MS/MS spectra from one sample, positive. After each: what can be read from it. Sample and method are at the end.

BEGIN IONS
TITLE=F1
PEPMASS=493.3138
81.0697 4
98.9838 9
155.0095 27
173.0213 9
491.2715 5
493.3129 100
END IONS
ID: Best ion formula, uncertain: C26H46NaO7+. This scan alone may not settle the call. RT = 7.1 min

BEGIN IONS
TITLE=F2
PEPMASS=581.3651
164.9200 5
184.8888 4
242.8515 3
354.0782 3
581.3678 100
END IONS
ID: Best ion formula, uncertain: C30H54NaO9+. Another ion of the same compound would help confirm this. RT = 9.3 min

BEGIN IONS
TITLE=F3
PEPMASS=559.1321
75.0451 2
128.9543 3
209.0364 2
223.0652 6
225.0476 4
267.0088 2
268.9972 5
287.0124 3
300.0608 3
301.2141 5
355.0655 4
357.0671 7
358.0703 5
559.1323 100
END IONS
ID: Reads as siloxane background ion. This scan alone may not settle the call. RT = 8.3 min

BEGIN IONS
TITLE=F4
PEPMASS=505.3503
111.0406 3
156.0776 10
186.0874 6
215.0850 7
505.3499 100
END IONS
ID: Best ion formula, uncertain: C28H50NaO6+. This scan alone may not settle the call. RT = 7.6 min

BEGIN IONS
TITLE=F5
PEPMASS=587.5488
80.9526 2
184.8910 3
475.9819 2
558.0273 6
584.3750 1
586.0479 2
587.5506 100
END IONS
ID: Ion formula C36H72N2NaO2+; adduct and structure open. Another ion of the same compound would help confirm this. RT = 9.4 min

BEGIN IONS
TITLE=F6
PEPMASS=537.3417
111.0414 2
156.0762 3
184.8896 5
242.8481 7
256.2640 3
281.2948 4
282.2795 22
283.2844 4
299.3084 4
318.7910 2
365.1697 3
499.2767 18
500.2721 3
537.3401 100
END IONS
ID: Best ion formula, uncertain: C28H50NaO8+. Another ion of the same compound would help confirm this. RT = 9.6 min

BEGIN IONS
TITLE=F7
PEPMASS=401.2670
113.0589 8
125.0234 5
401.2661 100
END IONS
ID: Best ion formula, uncertain: C23H38NaO4+. This scan alone may not settle the call. RT = 7.7 min

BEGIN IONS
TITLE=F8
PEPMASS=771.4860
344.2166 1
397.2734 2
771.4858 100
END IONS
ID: Best ion formula, uncertain: C39H72NaO13+. Another ion of the same compound would help confirm this. RT = 7.0 min

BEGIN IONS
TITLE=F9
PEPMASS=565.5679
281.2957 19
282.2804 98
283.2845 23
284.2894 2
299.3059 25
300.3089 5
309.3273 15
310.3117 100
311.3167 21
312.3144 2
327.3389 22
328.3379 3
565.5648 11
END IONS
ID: Likely N-[2-(hexadecanoylamino)ethyl]octadecanamide, CCCCCCCCCCCCCCCCCC(=O)NCCNC(=O)CCCCCCCCCCCCCCC or a close isomer (C36H72N2O2, [M+H]+). Likely class: Fatty Acyls. RT = 9.5 min.
Ranked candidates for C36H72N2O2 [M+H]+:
  N-[2-(hexadecanoylamino)ethyl]octadecanamide, CCCCCCCCCCCCCCCCCC(=O)NCCNC(=O)CCCCCCCCCCCCCCC, p=0.73
  not listed, p=0.27

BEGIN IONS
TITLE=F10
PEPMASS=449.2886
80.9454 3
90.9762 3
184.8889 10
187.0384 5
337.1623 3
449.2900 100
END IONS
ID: Best ion formula, uncertain: C24H42NaO6+. Another ion of the same compound would help confirm this. RT = 9.7 min

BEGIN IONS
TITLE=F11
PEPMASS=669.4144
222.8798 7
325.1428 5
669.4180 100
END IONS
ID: Reads as siloxane background ion. This scan alone may not settle the call. RT = 9.2 min

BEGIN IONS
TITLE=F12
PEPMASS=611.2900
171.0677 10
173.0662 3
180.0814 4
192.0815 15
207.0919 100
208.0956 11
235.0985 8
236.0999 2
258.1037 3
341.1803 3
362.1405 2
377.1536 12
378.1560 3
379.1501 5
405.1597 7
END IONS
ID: Fragments: 235.0985 C14H11N4+, 207.0919 C14H11N2+, 192.0815 C14H10N+. Likely formula C35H39ClN6O2 ([M+H]+, ion C35H40ClN6O2+). Likely class: Benzene and substituted derivatives. RT = 7.4 min

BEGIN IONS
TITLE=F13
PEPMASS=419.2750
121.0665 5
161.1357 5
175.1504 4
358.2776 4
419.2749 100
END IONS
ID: Best ion formula, uncertain: C23H40NaO5+. This scan alone may not settle the call. RT = 7.0 min

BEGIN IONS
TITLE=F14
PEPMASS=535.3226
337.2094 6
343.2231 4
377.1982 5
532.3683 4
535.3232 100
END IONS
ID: Best ion formula, uncertain: C28H48NaO8+. This scan alone may not settle the call. RT = 7.2 min

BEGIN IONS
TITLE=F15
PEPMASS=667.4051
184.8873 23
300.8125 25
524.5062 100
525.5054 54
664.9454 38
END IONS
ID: Best ion formula, uncertain: C34H60NaO11+. Another ion of the same compound would help confirm this. RT = 8.9 min

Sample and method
Organism or sample type: Homo sapiens
MS platform: maXis
Preparation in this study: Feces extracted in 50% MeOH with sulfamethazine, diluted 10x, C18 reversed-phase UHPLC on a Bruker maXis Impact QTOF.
This injection: method: C18 RP-UHPLC, Bruker maXis Impact; extract: 50% methanol; clinical group: HIV infection with opioid and methamphetamine addiction; material: feces; treatment: with buffer
Project: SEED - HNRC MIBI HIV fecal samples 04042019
